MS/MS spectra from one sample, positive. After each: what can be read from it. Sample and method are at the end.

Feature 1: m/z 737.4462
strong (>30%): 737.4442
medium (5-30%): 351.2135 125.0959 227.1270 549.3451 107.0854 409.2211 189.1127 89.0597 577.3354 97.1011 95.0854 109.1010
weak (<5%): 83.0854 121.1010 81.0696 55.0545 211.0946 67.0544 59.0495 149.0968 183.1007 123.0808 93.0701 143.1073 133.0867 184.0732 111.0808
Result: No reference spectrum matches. No formula scored well. By mass alone: 125.0959 C8H13O+, 123.0808 C8H11O+, 121.1010 C9H13+, 111.0808 C7H11O+, 109.1010 C8H13+, 107.0854 C8H11+, 97.1011 C7H13+, 95.0854 C7H11+, 93.0701 C7H9+, 89.0597 C4H9O2+, 83.0854 C6H11+, 81.0696 C6H9+, 67.0544 C5H7+, 59.0495 C3H7O+, 55.0545 C4H7+. Observed at 6.4 min.

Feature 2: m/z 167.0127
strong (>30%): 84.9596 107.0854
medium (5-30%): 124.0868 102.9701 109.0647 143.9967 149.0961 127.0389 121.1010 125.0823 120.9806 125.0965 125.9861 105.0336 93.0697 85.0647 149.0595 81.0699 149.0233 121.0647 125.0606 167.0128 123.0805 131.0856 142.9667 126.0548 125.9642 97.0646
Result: Likely calcium adduct ion: CaC5H7N2O2+. Confidence 0.54. Observed at 6.4 min.

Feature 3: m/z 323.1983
strong (>30%): 136.9997 [C3H6O4P+ (loss of C12H26O)]
medium (5-30%): 211.0727 [C7H16O5P+ (loss of C8H16)] 155.0102 [C3H8O5P+ (loss of C12H24)] 267.1352 [C11H24O5P+ (loss of C4H8)] 323.1982 [C15H32O5P+ (precursor)] 193.0624 [C7H14O4P+ (loss of C8H18O)]
Result: [M+H]+ of C15H31O5P, probably butyl 3-dibutoxyphosphorylpropanoate, CCCCOC(=O)CCP(=O)(OCCCC)OCCCC. Likely class: Organic phosphonic acids and derivatives. Confidence 0.73. Observed at 6.4 min.
Candidates for C15H31O5P [M+H]+, with the chance of each: butyl 3-dibutoxyphosphorylpropanoate, CCCCOC(=O)CCP(=O)(OCCCC)OCCCC (0.73); something else (0.27)

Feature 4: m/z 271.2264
strong (>30%): 95.0854 [C7H11+ (loss of C9H20O3)] 90.0549 83.0854 [C6H11+ (loss of C10H20O3)] 81.0698 [C6H9+ (loss of C10H22O3)] 109.1012 [C8H13+ (loss of C8H18O3)] 69.0699 [C5H9+] 217.1949 [C16H25+ (loss of 3 H2O)] 97.1011 [C7H13+ (loss of C9H18O3)] 271.2281 [C16H31O3+ (precursor)] 235.2053 [C16H27O+ (loss of 2 H2O)] 135.1167 [C10H15+ (loss of C6H16O3)] 123.1167 [C9H15+ (loss of C7H16O3)]
medium (5-30%): 111.1167 [C8H15+ (loss of C8H16O3)] 57.0701 [C4H9+] 67.0542 [C5H7+] 121.1011 [C9H13+ (loss of C7H18O3)] 133.1011 [C10H13+ (loss of C6H18O3)] 119.0854 [C9H11+ (loss of C7H20O3)] 147.1166 [C11H15+ (loss of C5H16O3)] 55.0545 [C4H7+] 137.1323 [C10H17+ (loss of C6H14O3)] 161.1322 93.0699 [C7H9+ (loss of C9H22O3)] 107.0854 [C8H11+ (loss of C8H20O3)] 71.0855 [C5H11+] 71.0492 [C4H7O+] 207.2107 [C15H27+ (loss of CH2O2 + H2O)] 151.1478 [C11H19+ (loss of C5H12O3)]
Result: Likely formula C16H30O3 ([M+H]+, ion C16H31O3+). Confidence 0.86. Observed at 6.4 min.

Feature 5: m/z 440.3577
strong (>30%): 71.0855 [C5H11+] 57.0701 [C4H9+] 89.0595 [C4H9O2+] 59.0493 [C3H7O+]
medium (5-30%): 133.0857 [C6H13O3+] 171.1740 [C11H23O+] 229.2159 [C14H29O2+] 177.1119 [C8H17O4+] 195.1225 [C8H19O5+] 423.3307 [C22H47O7+ (loss of NH3)] 253.1645 [C11H25O6+ (loss of C11H25NO)] 117.0908 [C6H13O2+] 113.1322 [C8H17+]
weak (<5%): 81.0698 [C6H9+]
Result: [M+NH4]+ of C22H46O7; a weak lead is CCCCCCCCCCOCCOCCOCCOCCOCCOCCO or something close to it. Likely class: Organooxygen compounds. Confidence 0.51. Observed at 6.4 min.
Candidates for C22H46O7 [M+NH4]+, with the chance of each: CCCCCCCCCCOCCOCCOCCOCCOCCOCCO (0.13); CCCCCCCCOCC(C)OCC(C)OCCOCCOCCOCCO (in silico) (0.07); something else (0.80)

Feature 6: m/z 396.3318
strong (>30%): 355.1517 71.0855 [C5H11+] 57.0701 [C4H9+] 89.0595 [C4H9O2+] 133.0858 [C6H13O3+] 59.0493 [C3H7O+]
medium (5-30%): 142.9383 171.1738 [C11H23O+] 379.3050 [C20H43O6+ (loss of NH3)] 356.1548 239.1484 [C10H23O6+ (loss of C10H23N)] 229.2160 81.0697 [C6H9+] 125.0958 [C8H13O+] 95.0853 [C7H11+] 109.1012 [C8H13+] 69.0700 [C5H9+] 97.0646 [C6H9O+] 97.1012 [C7H13+] 107.0854 [C8H11+] 189.1121 [C9H17O4+] 133.1006 [C10H13+] 151.0961 [C6H15O4+] 113.1322 [C8H17+] 191.1272 [C9H19O4+] 85.1012 [C6H13+] 117.0908 [C6H13O2+] 83.0854 [C6H11+]
Result: Composition C20H46NO6+; not identified further. Likely class: Organooxygen compounds. Confidence 0.99. Observed at 6.5 min.

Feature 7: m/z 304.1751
strong (>30%): 113.0596 [C6H9O2+ (loss of C8H17NO4)]
medium (5-30%): 91.0541 [C7H7+] 212.2370 58.0653
Result: [M+NH4]+ of C14H22O6; a weak lead is C=C(C)C(=O)OCCOCCOCCOC(=O)C(=C)C or something close to it. Confidence 0.52. Observed at 6.5 min.
Candidates for C14H22O6 [M+NH4]+, with the chance of each: C=C(C)C(=O)OCCOCCOCCOC(=O)C(=C)C (0.47); something else (0.53)

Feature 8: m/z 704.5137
strong (>30%): 89.0596 [C4H9O2+] 133.0858 [C6H13O3+] 71.0855 [C5H11+]
medium (5-30%): 57.0701 [C4H9+] 85.1011 [C6H13+] 177.1120 [C8H17O4+] 87.0440 [C4H7O2+] 117.0909 [C6H13O2+] 73.0647 [C4H9O+] 229.2158 [C14H29O2+] 130.0862
weak (<5%): 221.1379 [C10H21O5+] 83.0854 [C6H11+] 273.2426 [C16H33O3+] 704.5143 [C34H74NO13+ (precursor)] 59.0494 [C3H7O+]
Result: [M+NH4]+ of C34H70O13; a weak lead is CCCCCCCCCCOCCOCCOCCOCCOCCOCCOCCOCCOCCOCCOCCOCCO or something close to it. Confidence 0.52. Observed at 6.5 min.
Candidates for C34H70O13 [M+NH4]+, with the chance of each: CCCCCCCCCCOCCOCCOCCOCCOCCOCCOCCOCCOCCOCCOCCOCCO (0.52); something else (0.48)

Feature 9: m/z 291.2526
strong (>30%): 89.0596 71.0855 [C5H11+] 57.0701 [C4H9+] 151.0963 [C6H15O4+ (loss of C10H20)]
medium (5-30%): 85.1011 [C6H13+] 133.0858 107.0702 [C4H11O3+ (loss of C12H24O)] 130.0860 217.1045 203.0888
weak (<5%): 59.0494 [C3H7O+] 175.0572 95.0853 [C7H11+ (loss of C9H24O4)]
Result: [M+H]+ of C16H34O4; a weak lead is 2-[2-(2-decoxyethoxy)ethoxy]ethanol, CCCCCCCCCCOCCOCCOCCO or something close to it. Likely class: Organooxygen compounds. Confidence 0.52. Observed at 6.5 min.
Candidates for C16H34O4 [M+H]+, with the chance of each: 2-[2-(2-decoxyethoxy)ethoxy]ethanol, CCCCCCCCCCOCCOCCOCCO (0.52); 2-[2-(2-decan-2-yloxyethoxy)ethoxy]ethanol, CCCCCCCCC(C)OCCOCCOCCO (0.04); something else (0.44)

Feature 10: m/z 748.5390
strong (>30%): 89.0596 [C4H9O2+] 133.0858 [C6H13O3+]
medium (5-30%): 71.0855 [C5H11+] 85.1011 [C6H13+] 57.0701 [C4H9+] 177.1119 [C8H17O4+] 87.0440 [C4H7O2+] 117.0908 [C6H13O2+] 73.0647 [C4H9O+] 229.2159 [C14H29O2+] 130.0862 273.2423 [C16H33O3+] 227.1274 [C12H19O4+] 83.0855 [C6H11+]
weak (<5%): 175.0963 [C8H15O4+]
Result: [M+NH4]+ of C36H74O14; a weak lead is CCCCCCCCCCOCCOCCOCCOCCOCCOCCOCCOCCOCCOCCOCCOCCOCCO or something close to it. Confidence 0.59. Observed at 6.5 min.
Candidates for C36H74O14 [M+NH4]+, with the chance of each: CCCCCCCCCCOCCOCCOCCOCCOCCOCCOCCOCCOCCOCCOCCOCCOCCO (0.59); something else (0.41)

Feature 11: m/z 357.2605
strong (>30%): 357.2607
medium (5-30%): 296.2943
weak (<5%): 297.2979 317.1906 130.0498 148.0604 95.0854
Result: Tentative composition C18H38NaO5+. This scan alone may not settle the call. Observed at 6.5 min.

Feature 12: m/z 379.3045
strong (>30%): 89.0596 [C4H9O2+] 133.0857 [C6H13O3+] 71.0855 [C5H11+]
medium (5-30%): 57.0701 [C4H9+] 85.1011 [C6H13+] 239.1484 [C10H23O6+ (loss of C10H20)] 177.1122 [C8H17O4+] 130.0862
weak (<5%): 151.0963 [C6H15O4+] 83.0853 [C6H11+] 338.1067
Result: [M+H]+ of C20H42O6; a weak lead is 2-[2-[2-[2-(2-decoxyethoxy)ethoxy]ethoxy]ethoxy]ethanol, CCCCCCCCCCOCCOCCOCCOCCOCCO or something close to it. Likely class: Organooxygen compounds. Confidence 0.62. Observed at 6.5 min.
Candidates for C20H42O6 [M+H]+, with the chance of each: 2-[2-[2-[2-(2-decoxyethoxy)ethoxy]ethoxy]ethoxy]ethanol, CCCCCCCCCCOCCOCCOCCOCCOCCO (0.62); CCCCCCC(C)CCOCCOCCOCCOCCOCCO (0.03); something else (0.35)

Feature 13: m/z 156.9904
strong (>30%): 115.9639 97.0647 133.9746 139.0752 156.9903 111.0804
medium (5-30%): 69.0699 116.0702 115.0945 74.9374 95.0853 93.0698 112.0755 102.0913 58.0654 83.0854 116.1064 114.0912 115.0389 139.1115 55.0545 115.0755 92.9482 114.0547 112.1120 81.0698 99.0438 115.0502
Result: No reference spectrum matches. No formula scored well. Observed at 6.6 min.

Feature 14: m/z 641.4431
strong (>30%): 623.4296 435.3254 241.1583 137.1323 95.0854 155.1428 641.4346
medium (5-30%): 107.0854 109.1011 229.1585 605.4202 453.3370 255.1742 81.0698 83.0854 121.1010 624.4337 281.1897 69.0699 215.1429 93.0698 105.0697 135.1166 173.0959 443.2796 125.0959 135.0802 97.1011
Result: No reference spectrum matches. Candidate ion formulas, none certain: C39H61O7+ (96% of fragment height). Top candidate: [M+H]+ of C39H60O7. If C39H61O7+: fragments: 623.4296 C39H59O6+, 605.4202 C39H57O5+, 453.3370 C30H45O3+, 443.2796 C27H39O5+, 435.3254 C30H43O2+, 281.1897 C20H25O+, 255.1742 C18H23O+, 241.1583 C17H21O+, 229.1585 C16H21O+, 215.1429 C15H19O+, 173.0959 C12H13O+, 155.1428 C10H19O+, 137.1323 C10H17+, 135.1166 C10H15+, 135.0802 C9H11O+, 125.0959 C8H13O+, 121.1010 C9H13+, 109.1011 C8H13+, 107.0854 C8H11+, 105.0697 C8H9+, 97.1011 C7H13+, 95.0854 C7H11+, 93.0698 C7H9+, 83.0854 C6H11+, 81.0698 C6H9+, 69.0699 C5H9+. Observed at 6.6 min.

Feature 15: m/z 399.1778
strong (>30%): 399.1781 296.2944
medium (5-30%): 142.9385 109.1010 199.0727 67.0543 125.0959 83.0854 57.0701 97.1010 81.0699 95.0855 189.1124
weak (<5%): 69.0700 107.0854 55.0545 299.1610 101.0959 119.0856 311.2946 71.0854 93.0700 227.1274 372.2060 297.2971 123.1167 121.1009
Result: Tentative composition C21H28NaO6+. Observed at 6.6 min.

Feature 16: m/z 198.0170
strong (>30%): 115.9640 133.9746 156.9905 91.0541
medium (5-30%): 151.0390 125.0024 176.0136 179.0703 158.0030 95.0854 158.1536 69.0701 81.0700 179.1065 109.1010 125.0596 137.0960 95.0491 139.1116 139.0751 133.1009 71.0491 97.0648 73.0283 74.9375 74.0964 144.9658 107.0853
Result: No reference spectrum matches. No formula scored well. By mass alone: 73.0283 C3H5O2+. Observed at 6.6 min.

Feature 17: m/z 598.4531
strong (>30%): 57.0337 [C3H5O+] 157.1222 [C9H17O2+]
medium (5-30%): 99.0803 [C6H11O+] 59.0494 [C3H7O+] 115.0753 [C6H11O2+] 81.0698 [C6H9+] 89.0596 [C4H9O2+] 117.0908 [C6H13O2+] 101.0961 [C6H13O+] 71.0855 [C5H11+] 125.0960 [C8H13O+] 109.1010 [C8H13+] 133.0853 [C6H13O3+] 215.1633 [C12H23O3+] 173.0809 [C8H13O4+] 95.0855 [C7H11+]
weak (<5%): 69.0700 [C5H9+] 99.0441 [C5H7O2+]
Result: Likely formula C30H60O10 ([M+NH4]+, ion C30H64NO10+). Confidence 0.79. Observed at 6.6 min.
Candidates for C30H60O10 [M+NH4]+, with the chance of each: C=CCOCC(C)OCC(C)OCC(C)OCC(C)OCC(C)OCC(C)OCC(C)OCC(C)OCC(C)O (in silico) (0.07); C=CCOC(C)COC(C)COC(C)COC(C)COC(C)COC(C)COC(C)COC(C)COC(C)CO (in silico) (0.04); something else (0.89)

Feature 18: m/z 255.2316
strong (>30%): 214.2164 57.0702 [C4H9+ (loss of C12H22O2)] 83.0854 [C6H11+ (loss of C10H20O2)] 95.0854 [C7H11+ (loss of C9H20O2)] 71.0855 [C5H11+ (loss of C11H20O2)] 81.0698 [C6H9+ (loss of C10H22O2)] 69.0699 [C5H9+ (loss of C11H22O2)] 135.1167 [C10H15+ (loss of C6H16O2)] 121.1009 [C9H13+ (loss of C7H18O2)] 97.0647 [C6H9O+ (loss of C10H22O)] 109.1011 [C8H13+ (loss of C8H18O2)] 219.2100 [C16H27+ (loss of 2 H2O)] 97.1011 [C7H13+ (loss of C9H18O2)] 149.1323 107.0855 [C8H11+ (loss of C8H20O2)] 55.0545 [C4H7+] 111.0804 [C7H11O+ (loss of C9H20O)] 237.2207 [C16H29O+ (loss of H2O)]
medium (5-30%): 93.0697 [C7H9+ (loss of C9H22O2)] 67.0543 [C5H7+ (loss of C11H24O2)] 125.0960 [C8H13O+ (loss of C8H18O)] 163.1478 123.1163 [C9H15+ (loss of C7H16O2)] 237.1844 85.1010 [C6H13+ (loss of C10H18O2)] 85.0647 [C5H9O+ (loss of C11H22O)] 153.1270 [C10H17O+ (loss of C6H14O)] 99.0440 [C5H7O2+ (loss of C11H24)]
Result: Composition C16H31O2+; not identified further. Likely class: Fatty Acyls. Confidence 1.00. Observed at 6.6 min.

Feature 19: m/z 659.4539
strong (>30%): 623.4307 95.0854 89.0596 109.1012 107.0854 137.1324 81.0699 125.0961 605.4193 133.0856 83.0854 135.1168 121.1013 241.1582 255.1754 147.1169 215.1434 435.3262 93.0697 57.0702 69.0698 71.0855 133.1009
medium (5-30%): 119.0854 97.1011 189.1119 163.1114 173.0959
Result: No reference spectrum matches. No formula scored well. By mass alone: 163.1114 C11H15O+, 147.1169 C11H15+, 137.1324 C10H17+, 135.1168 C10H15+, 133.1009 C10H13+, 133.0856 C6H13O3+, 125.0961 C8H13O+, 121.1013 C9H13+, 119.0854 C9H11+, 109.1012 C8H13+, 107.0854 C8H11+, 97.1011 C7H13+, 95.0854 C7H11+, 93.0697 C7H9+, 89.0596 C4H9O2+, 83.0854 C6H11+, 81.0699 C6H9+, 71.0855 C5H11+, 69.0698 C5H9+, 57.0702 C4H9+. Observed at 6.6 min.

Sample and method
Source given for the study: built environment
Acquired on: Q Exactive
Preparation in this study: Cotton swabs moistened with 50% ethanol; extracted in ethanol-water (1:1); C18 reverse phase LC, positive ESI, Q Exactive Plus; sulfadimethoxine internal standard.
Surface location: WomensRestroom_DoorHandle
Method: C18 positive ESI Q Exactive Plus
Material: metal surface swab
Extract: 50% ethanol
Setting: office building
Data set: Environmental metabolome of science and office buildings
